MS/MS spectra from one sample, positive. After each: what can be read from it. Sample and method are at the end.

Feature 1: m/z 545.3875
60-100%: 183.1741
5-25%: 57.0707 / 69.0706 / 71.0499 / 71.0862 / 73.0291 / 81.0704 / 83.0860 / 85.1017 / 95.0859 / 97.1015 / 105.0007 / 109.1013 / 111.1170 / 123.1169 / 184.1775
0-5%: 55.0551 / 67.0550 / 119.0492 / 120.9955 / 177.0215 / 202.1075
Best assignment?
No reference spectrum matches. Formula candidates: C30H57O6S+ (score 0.51, explains 88%). Top candidate: [M+H]+ of C30H56O6S. If C30H57O6S+: main product ions: 183.1741 C12H23O+, 111.1170 C8H15+, 109.1013 C8H13+, 105.0007 C3H5O2S+, 97.1015 C7H13+, 95.0859 C7H11+, 85.1017 C6H13+, 83.0860 C6H11+, 81.0704 C6H9+, 73.0291 C3H5O2+, 71.0862 C5H11+, 71.0499 C4H7O+, 69.0706 C5H9+, 57.0707 C4H9+. tR 14.5 min. Collision energy 30.

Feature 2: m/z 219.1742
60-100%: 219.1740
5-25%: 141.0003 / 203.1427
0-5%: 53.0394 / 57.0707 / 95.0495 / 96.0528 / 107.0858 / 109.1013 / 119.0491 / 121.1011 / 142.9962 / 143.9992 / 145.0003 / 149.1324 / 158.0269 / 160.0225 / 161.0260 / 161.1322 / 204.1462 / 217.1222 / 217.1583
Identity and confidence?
Ion formula probably C15H23O+. tR 14.5 min. Collision energy 30.

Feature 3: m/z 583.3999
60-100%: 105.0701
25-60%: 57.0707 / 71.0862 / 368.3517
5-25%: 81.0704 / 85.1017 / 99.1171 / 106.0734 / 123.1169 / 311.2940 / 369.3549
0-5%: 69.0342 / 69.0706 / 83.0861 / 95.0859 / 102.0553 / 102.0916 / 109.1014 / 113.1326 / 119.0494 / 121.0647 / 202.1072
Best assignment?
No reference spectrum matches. No confident formula. By mass alone: 105.0701 C8H9+, 99.1171 C7H15+, 85.1017 C6H13+, 81.0704 C6H9+, 71.0862 C5H11+. tR 14.5 min. Collision energy 30.

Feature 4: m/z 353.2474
60-100%: 57.0707 [C4H9+] / 69.0706 [C5H9+]
25-60%: 71.0862 [C5H11+] / 83.0860 [C6H11+] / 91.0578 / 95.0859 [C7H11+] / 97.1015 [C7H13+] / 109.1013 [C8H13+] / 111.1170 [C8H15+] / 123.1168 / 241.1217 / 297.1842
5-25%: 55.0551 [C4H7+] / 81.0704 [C6H9+] / 85.1016 [C6H13+] / 113.0598 [C6H9O2+] / 137.1323 [C10H17+] / 149.1323 [C11H17+] / 242.1252 / 279.1739 [C20H23O+ loss of C4H10O] / 285.0092 / 353.2465 [C24H33O2+ precursor]
Best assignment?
Ion formula probably C24H33O2+. The spectrum may be mixed. tR 14.5 min. Collision energy 30.

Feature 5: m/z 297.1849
60-100%: 57.0707 [C4H9+]
25-60%: 241.1220 [C16H17O2+ loss of C4H8] / 297.1845 [C20H25O2+ precursor]
5-25%: 55.0550 [C4H7+] / 69.0706 [C5H9+] / 71.0862 [C5H11+] / 81.0705 [C6H9+] / 83.0861 [C6H11+] / 85.1017 [C6H13+] / 95.0859 [C7H11+] / 97.1016 [C7H13+] / 109.1014 [C8H13+ loss of C12H12O2] / 111.1171 [C8H15+ loss of C12H10O2] / 121.1012 [C9H13+ loss of C11H12O2] / 123.1167 / 223.1114 [C16H15O+ loss of C4H10O] / 242.1249 / 279.1739 [C20H23O+ loss of H2O] / 280.1774 / 283.0302
0-5%: 67.0549 [C5H7+] / 137.1322 [C10H17+ loss of C10H8O2]
Identity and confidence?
Ion C20H25O2+, likely [M+H]+ of C20H24O2; structure open. tR 14.5 min. Collision energy 30.

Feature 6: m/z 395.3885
60-100%: 57.0707 [C4H9+] / 341.2468
25-60%: 69.0706 [C5H9+] / 83.0861 [C6H11+] / 95.0859 [C7H11+] / 109.1014 [C8H13+] / 285.1843
5-25%: 71.0862 [C5H11+] / 81.0704 [C6H9+] / 85.1017 [C6H13+] / 97.1015 [C7H13+] / 111.1170 [C8H15+] / 123.1169 / 137.1324 [C10H17+] / 151.1479 [C11H19+] / 227.1061 / 229.1220 / 283.1323 / 283.1685 / 311.1627 / 339.1950 / 339.2304
Identity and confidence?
Ion formula probably C26H51O2+. This spectrum alone may not be enough to confirm it. The spectrum may be mixed. tR 14.5 min. Collision energy 30.

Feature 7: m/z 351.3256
60-100%: 57.0707 [C4H9+] / 69.0706 [C5H9+]
25-60%: 71.0862 [C5H11+] / 83.0860 [C6H11+] / 85.1017 [C6H13+] / 95.0859 [C7H11+] / 97.1015 [C7H13+] / 109.1013 [C8H13+] / 111.1170 [C8H15+] / 123.1169 / 137.1324 [C10H17+] / 241.1218 / 297.1844
5-25%: 55.0551 [C4H7+] / 81.0704 [C6H9+] / 113.0599 [C6H9O2+] / 137.0959 [C9H13O+] / 141.0908 [C8H13O2+] / 151.1478 [C11H19+] / 165.1271 [C11H17O+ loss of C12H26O] / 183.1378 [C11H19O2+ loss of C12H24] / 295.1687
Identity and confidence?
Ion formula probably C23H43O2+. tR 14.5 min. Collision energy 30.

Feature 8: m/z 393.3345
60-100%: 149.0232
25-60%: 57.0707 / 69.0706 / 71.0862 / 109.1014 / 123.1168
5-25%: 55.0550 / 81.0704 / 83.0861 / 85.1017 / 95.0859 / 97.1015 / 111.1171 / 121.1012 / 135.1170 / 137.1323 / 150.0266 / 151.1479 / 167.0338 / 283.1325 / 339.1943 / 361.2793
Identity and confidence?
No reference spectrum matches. No confident formula. By mass alone: 151.1479 C11H19+, 137.1323 C10H17+, 135.1170 C10H15+, 121.1012 C9H13+, 111.1171 C8H15+, 109.1014 C8H13+, 97.1015 C7H13+, 95.0859 C7H11+, 85.1017 C6H13+, 83.0861 C6H11+, 81.0704 C6H9+, 71.0862 C5H11+, 69.0706 C5H9+. The spectrum may be mixed. tR 14.5 min. Collision energy 30.

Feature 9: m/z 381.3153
60-100%: 57.0707 [C4H9+] / 325.2520 [C23H33O+ loss of C4H8]
25-60%: 69.0706 [C5H9+] / 71.0863 [C5H11+] / 83.0861 [C6H11+] / 95.0859 [C7H11+] / 97.1015 [C7H13+] / 109.1014 [C8H13+] / 123.1169 / 269.1896 [C19H25O+ loss of C8H16] / 381.3144 [C27H41O+ precursor]
5-25%: 81.0705 [C6H9+] / 85.1017 [C6H13+] / 111.1170 [C8H15+] / 137.1324 [C10H17+] / 189.0055 / 213.1268 [C15H17O+ loss of C12H24] / 269.1169 / 323.2002 / 325.1789 / 326.2554 / 337.2159
Which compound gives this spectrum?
Ion formula probably C27H41O+. This spectrum alone may not be enough to confirm it. The spectrum may be mixed. tR 14.5 min. Collision energy 30.
Candidates, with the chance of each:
- Secalciferol, C=C1CCC(O)CC1=CC=C1CCCC2(C)C1CCC2C(C)CCC(O)C(C)(C)O as [M+H-2H2O]+, p=0.08
- 3-hydroxy-5-cholestenoic acid, CC(CCCC(C)C1CCC2C3CC=C4CC(O)CCC4(C)C3CCC12C)C(=O)O as [M+H-2H2O]+, p=0.03
- C=C(C)CC=CC(C)C1CCC2C3=CC=C4CC(O)CCC4(C)C3CCC21C as [M+H]+, p=0.03
- none of these, p=0.86

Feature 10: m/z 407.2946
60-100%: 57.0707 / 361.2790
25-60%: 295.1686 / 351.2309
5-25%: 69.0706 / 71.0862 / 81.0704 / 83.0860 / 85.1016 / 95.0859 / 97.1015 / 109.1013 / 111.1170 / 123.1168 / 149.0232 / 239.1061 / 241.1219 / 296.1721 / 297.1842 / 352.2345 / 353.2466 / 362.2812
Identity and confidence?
Ion formula probably C28H39O2+. This spectrum alone may not be enough to confirm it. The spectrum may be mixed. tR 14.5 min. Collision energy 30.

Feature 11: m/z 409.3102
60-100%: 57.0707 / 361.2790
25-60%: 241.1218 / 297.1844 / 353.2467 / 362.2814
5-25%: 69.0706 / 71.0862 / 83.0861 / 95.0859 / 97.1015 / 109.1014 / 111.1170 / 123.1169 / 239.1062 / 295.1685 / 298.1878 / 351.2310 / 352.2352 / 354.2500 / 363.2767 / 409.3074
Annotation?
Tentatively CC(C)(C)C1=CC(=C2C=C(C(C)(C)C)C(=O)C(C(C)(C)C)=C2)C=C(C(C)(C)C)C1=O or a related isomer (C28H40O2, [M+H]+). tR 14.4 min. Collision energy 30.

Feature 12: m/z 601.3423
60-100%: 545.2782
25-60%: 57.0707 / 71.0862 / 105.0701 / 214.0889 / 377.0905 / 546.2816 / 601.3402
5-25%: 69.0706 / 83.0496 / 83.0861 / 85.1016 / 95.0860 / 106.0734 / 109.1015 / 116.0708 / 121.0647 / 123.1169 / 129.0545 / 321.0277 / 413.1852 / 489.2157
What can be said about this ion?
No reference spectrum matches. No confident formula. By mass alone: 129.0545 C6H9O3+, 121.0647 C8H9O+, 116.0708 C5H10NO2+, 109.1015 C8H13+, 105.0701 C8H9+, 95.0860 C7H11+, 85.1016 C6H13+, 83.0861 C6H11+, 83.0496 C5H7O+, 71.0862 C5H11+, 69.0706 C5H9+. tR 14.4 min. Collision energy 30.

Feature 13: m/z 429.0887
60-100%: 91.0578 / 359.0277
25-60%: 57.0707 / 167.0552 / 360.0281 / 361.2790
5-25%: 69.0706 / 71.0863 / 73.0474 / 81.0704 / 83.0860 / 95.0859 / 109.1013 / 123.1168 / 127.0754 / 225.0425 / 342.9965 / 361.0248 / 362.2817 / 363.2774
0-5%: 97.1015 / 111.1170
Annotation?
Reads as metal adduct ion. tR 14.5 min. Collision energy 30.

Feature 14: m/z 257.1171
60-100%: 57.0707 [C4H9+]
25-60%: 257.1167 [C16H17O3+ precursor]
5-25%: 201.0543 [C12H9O3+ loss of C4H8]
0-5%: 58.0741 / 202.0577
What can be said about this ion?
Ion formula probably C16H17O3+. tR 14.5 min. Collision energy 30.

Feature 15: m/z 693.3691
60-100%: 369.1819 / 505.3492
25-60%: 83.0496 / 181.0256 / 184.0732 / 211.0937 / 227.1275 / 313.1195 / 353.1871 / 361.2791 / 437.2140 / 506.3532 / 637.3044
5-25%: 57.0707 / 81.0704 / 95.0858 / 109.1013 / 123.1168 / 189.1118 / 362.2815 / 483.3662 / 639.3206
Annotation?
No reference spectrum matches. No confident formula. By mass alone: 109.1013 C8H13+, 95.0858 C7H11+, 83.0496 C5H7O+, 81.0704 C6H9+. The spectrum may be mixed. tR 14.4 min. Collision energy 30.

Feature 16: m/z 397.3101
60-100%: 57.0707 [C4H9+] / 341.2464
25-60%: 69.0706 [C5H9+] / 71.0862 [C5H11+] / 81.0704 [C6H9+] / 83.0860 [C6H11+] / 95.0859 [C7H11+] / 97.1015 [C7H13+] / 109.1013 [C8H13+] / 123.1168 / 229.1219 [C15H17O2+ loss of C12H24] / 285.1844 [C19H25O2+ loss of C8H16] / 397.3091 [C27H41O2+ precursor]
5-25%: 85.1016 [C6H13+] / 111.1170 [C8H15+] / 125.0961 [C8H13O+] / 135.1167 [C10H15+] / 137.1324 [C10H17+] / 147.1167 [C11H15+] / 189.1118 / 286.1877 / 342.2495
What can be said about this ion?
Ion formula probably C27H41O2+. The spectrum may be mixed. tR 14.4 min. Collision energy 30.

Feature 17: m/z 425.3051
60-100%: 57.0707 [C4H9+] / 233.1531 [C15H21O2+ loss of C13H20O] / 313.1792 / 425.3041 [C28H41O3+ precursor]
25-60%: 219.1376 [C14H19O2+] / 237.1480 [C14H21O3+ loss of C14H20] / 257.1166 / 369.2417 / 397.3094 [C27H41O2+ loss of CO]
5-25%: 69.0706 [C5H9+] / 83.0861 [C6H11+] / 109.1014 [C8H13+] / 123.1168 / 149.0959 [C10H13O+] / 163.0752 [C10H11O2+] / 191.1427 [C13H19O+] / 234.1565 / 271.2048 / 314.1829 / 341.2471 [C23H33O2+ loss of C5H8O] / 370.2457 / 398.3127
What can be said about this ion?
Ion formula probably C28H41O3+. tR 14.5 min. Collision energy 30.

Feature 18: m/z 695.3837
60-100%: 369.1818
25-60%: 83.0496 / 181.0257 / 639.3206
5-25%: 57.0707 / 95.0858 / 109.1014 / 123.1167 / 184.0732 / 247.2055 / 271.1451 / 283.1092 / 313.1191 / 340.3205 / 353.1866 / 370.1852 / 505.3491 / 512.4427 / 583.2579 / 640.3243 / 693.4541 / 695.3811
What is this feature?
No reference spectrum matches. No confident formula. By mass alone: 109.1014 C8H13+, 95.0858 C7H11+, 83.0496 C5H7O+. tR 14.5 min. Collision energy 30.

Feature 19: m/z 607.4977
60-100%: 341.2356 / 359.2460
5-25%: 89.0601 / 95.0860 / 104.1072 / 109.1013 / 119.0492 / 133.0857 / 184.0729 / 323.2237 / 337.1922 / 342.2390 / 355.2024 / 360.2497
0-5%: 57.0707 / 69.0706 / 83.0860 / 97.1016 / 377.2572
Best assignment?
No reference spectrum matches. No confident formula. By mass alone: 109.1013 C8H13+, 104.1072 C5H14NO+, 95.0860 C7H11+, 89.0601 C4H9O2+. tR 14.5 min. Collision energy 30.

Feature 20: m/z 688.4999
60-100%: 189.1118 [C9H17O4+] / 227.1273 [C12H19O4+]
25-60%: 125.0961 [C8H13O+] / 397.2212 / 483.3671 [C28H51O6+]
5-25%: 57.0707 [C4H9+] / 71.0862 [C5H11+] / 83.0860 [C6H11+] / 95.0859 [C7H11+] / 97.1015 [C7H13+] / 107.0857 [C8H11+] / 109.1014 [C8H13+] / 153.0907 [C9H13O2+] / 171.1014 [C9H15O3+] / 190.1153 / 228.1307 / 239.2362 / 245.1378 [C12H21O5+] / 398.2245 / 415.2316 / 484.3706 / 653.4615 [C37H65O9+ loss of H2O + NH3]
Which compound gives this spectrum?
Ion formula probably C37H70NO10+. tR 14.4 min. Collision energy 30.

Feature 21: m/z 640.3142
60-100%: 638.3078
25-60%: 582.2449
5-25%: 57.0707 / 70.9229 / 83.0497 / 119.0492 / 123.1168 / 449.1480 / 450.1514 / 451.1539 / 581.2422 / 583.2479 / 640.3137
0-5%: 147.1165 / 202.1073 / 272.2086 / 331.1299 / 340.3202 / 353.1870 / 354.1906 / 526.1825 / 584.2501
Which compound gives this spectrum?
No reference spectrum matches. No confident formula. By mass alone: 83.0497 C5H7O+. tR 14.4 min. Collision energy 30.

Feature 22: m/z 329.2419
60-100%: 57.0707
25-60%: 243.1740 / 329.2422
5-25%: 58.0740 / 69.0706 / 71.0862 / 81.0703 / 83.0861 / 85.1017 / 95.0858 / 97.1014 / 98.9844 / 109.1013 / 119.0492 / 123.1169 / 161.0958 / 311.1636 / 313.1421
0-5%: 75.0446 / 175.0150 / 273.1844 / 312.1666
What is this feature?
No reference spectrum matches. No confident formula. By mass alone: 109.1013 C8H13+, 97.1014 C7H13+, 95.0858 C7H11+, 85.1017 C6H13+, 83.0861 C6H11+, 81.0703 C6H9+, 71.0862 C5H11+, 69.0706 C5H9+. tR 14.4 min. Collision energy 30.

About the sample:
Source: Cricetulus griseus
Instrument: Thermo Q Exactive Orbitrap
Material: Golgi membrane from CHO cells
Extract: acidified chloroform/methanol (1:2)
Sample: Golgi membrane sample; chromatography: Reversed phase; ACQUITY BEH C8 column (2.1 × 100 mm, 1.7 µm)
Data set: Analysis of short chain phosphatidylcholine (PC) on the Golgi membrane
